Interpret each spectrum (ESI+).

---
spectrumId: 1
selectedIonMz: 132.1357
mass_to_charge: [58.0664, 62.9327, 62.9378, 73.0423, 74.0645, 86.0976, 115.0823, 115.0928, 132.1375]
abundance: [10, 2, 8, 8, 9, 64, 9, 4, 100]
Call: No confident match or formula. Elutes at 529 s.

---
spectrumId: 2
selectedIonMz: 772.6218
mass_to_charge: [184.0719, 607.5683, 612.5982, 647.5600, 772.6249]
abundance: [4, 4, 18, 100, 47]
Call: Tentative composition C44H87NO7P+. Elutes at 536 s.

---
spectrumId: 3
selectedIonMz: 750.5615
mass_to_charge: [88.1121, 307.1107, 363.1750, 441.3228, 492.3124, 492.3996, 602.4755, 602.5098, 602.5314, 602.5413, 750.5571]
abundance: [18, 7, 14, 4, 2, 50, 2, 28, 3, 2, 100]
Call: Tentative formulas, best first: C40H81NO9P+, score 0.21. Fragments with one fitting formula: 88.1121 C5H14N+. Elutes at 599 s.

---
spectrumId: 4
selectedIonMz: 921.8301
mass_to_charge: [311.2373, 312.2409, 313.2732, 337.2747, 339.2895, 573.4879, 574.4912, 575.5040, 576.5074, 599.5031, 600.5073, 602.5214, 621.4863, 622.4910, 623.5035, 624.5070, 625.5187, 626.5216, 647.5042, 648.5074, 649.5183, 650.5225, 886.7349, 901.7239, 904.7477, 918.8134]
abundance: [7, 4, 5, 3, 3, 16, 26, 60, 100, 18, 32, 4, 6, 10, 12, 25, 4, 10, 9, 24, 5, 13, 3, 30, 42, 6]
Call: Tentative composition C61H109O5+. Elutes at 607 s.
Peak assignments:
  311.2373 C22H31O+
  313.2732 C19H37O3+
  573.4879 C37H65O4+
  575.5040 C37H67O4+
  576.5074 C37H68O4+•
  599.5031 C39H67O4+
  600.5073 C39H68O4+•
  623.5035 C41H67O4+
  625.5187 C41H69O4+

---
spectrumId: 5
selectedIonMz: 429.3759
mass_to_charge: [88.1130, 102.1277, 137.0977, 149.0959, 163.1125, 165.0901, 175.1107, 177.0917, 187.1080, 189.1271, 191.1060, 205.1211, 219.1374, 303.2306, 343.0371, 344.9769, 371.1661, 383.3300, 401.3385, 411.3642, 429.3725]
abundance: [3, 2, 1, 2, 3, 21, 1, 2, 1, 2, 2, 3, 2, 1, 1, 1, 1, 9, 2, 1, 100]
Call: Fragments with one fitting formula: 163.1125 C11H15O+, 102.1277 C6H16N+, 88.1130 C5H14N+. Elutes at 1014 s.

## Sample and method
Organism or sample type: Mus musculus
Study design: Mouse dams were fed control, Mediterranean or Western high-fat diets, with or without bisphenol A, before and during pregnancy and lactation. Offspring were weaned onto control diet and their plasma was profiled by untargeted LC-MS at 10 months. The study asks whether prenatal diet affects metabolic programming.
Time: 10 months
Treatment: maternal Western high-fat diet, no BPA
Material: plasma
Dataset: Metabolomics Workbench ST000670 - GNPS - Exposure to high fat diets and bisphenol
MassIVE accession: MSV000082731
